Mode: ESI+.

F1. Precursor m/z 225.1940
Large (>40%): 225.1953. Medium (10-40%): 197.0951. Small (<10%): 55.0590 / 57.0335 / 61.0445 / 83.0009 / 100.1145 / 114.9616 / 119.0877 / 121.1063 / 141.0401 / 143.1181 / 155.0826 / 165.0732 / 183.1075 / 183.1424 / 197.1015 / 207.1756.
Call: No annotation. Eluted at 0.7 min.

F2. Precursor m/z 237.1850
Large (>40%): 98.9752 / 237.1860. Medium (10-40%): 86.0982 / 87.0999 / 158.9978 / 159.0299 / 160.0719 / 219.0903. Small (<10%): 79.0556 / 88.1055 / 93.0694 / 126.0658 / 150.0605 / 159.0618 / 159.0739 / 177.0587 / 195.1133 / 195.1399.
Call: Fragments with one fitting formula: 93.0694 C7H9+. Eluted at 0.7 min.

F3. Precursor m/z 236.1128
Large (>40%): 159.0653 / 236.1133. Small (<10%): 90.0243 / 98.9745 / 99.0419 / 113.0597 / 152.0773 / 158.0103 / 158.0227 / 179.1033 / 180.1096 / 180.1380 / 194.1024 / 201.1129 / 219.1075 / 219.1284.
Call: [M+NH4]+ of C9H14O6; probably triacetin, CC(=O)OCC(COC(C)=O)OC(C)=O or a near isomer. Eluted at 0.1 min.
Peaks: 236.1133 = precursor; 159.0653 = C7H11O4+ (loss of C2H7NO2); 113.0597 = C6H9O2+
Possible structures for C9H14O6 [M+NH4]+ (probability): triacetin, CC(=O)OCC(COC(C)=O)OC(C)=O (0.39); not listed (0.61)

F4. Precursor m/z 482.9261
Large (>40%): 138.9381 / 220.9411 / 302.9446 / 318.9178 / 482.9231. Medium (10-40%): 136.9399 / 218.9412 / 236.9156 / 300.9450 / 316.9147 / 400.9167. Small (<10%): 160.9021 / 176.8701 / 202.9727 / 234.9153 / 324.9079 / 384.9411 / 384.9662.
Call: Likely inorganic or metal-containing ion. Eluted at 0.4 min.

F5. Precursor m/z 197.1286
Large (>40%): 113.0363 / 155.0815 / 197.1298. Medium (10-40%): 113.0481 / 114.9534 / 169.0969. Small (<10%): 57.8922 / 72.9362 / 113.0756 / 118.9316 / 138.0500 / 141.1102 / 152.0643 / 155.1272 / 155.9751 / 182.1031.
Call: Precursor loses C2H4 to 169.0969, C3H6 to 155.0815. Eluted at 0.1 min.

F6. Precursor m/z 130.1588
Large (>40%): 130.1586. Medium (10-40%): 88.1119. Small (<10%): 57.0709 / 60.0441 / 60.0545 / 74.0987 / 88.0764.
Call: Best ion formula, uncertain: C8H20N+. This spectrum alone may not be enough to confirm it. Eluted at 0.1 min.
Peaks: 130.1586 = precursor; 88.1119 = C5H14N+ (loss of C3H6)

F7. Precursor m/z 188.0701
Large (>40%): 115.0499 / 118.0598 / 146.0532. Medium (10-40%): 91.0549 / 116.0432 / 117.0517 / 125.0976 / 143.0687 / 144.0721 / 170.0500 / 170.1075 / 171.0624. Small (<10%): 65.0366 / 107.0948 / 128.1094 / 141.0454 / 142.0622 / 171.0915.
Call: Fragments with one fitting formula: 91.0549 C7H7+. Commonly read as 91.0549 (benzyl or tropylium), though other structures fit. Eluted at 0.3 min.

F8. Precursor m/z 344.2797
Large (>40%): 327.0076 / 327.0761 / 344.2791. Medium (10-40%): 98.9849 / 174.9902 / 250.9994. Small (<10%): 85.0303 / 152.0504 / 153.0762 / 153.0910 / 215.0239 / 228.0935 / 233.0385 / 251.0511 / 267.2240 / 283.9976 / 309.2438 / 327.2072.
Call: Composition C19H38NO4+; not identified further. Much of the strong signal is not assigned to this ion. Eluted at 0.7 min.

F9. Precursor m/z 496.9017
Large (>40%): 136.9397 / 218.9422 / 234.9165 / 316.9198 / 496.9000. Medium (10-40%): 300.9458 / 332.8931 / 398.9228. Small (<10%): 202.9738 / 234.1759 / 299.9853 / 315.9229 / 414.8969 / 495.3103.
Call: Likely inorganic or metal-containing ion. Eluted at 0.4 min.

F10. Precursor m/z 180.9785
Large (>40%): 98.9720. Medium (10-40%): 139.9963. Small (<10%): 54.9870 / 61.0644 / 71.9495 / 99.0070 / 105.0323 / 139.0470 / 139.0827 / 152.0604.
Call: Likely inorganic or metal-containing ion. Eluted at 0.1 min.

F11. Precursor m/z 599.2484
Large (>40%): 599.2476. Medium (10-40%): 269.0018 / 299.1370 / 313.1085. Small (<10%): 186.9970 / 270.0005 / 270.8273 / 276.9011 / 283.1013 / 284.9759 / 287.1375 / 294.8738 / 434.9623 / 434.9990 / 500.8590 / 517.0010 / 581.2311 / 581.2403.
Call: Best ion formula, uncertain: C33H35N4O7+. Eluted at 0.4 min.

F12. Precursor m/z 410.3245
Large (>40%): 357.2769. Medium (10-40%): 375.2847 / 410.3231. Small (<10%): 147.1183 / 149.1302 / 195.1412 / 201.1638 / 215.1780 / 229.1930 / 235.1709 / 247.1716 / 261.1846 / 263.2026 / 275.2025 / 321.2603 / 339.2625 / 393.2706 / 393.3015.
Call: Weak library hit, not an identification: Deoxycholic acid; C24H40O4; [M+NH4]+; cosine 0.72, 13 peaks. Eluted at 0.6 min.

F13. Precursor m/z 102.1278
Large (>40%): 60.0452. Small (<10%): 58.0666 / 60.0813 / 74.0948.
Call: Best ion formula, uncertain: C6H16N+. Much of the strong signal is not assigned to this ion. Eluted at 0.1 min.

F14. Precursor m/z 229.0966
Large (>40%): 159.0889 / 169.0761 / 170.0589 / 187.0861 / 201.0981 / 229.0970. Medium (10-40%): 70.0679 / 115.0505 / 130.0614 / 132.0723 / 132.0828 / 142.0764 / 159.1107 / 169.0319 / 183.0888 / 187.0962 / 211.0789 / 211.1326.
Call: Composition C13H13N2O2+; not identified further. Eluted at 0.3 min.

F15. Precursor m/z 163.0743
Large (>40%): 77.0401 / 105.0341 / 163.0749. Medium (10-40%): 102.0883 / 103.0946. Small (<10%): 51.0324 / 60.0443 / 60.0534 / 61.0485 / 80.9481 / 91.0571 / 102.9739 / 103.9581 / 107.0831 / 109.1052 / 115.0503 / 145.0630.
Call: Composition C10H11O2+; not identified further. May be an in-source fragment. Eluted at 0.5 min.

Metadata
Species: Homo sapiens
Study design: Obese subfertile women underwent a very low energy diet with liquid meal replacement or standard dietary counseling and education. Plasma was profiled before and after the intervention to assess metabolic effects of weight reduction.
This injection: material: plasma
Data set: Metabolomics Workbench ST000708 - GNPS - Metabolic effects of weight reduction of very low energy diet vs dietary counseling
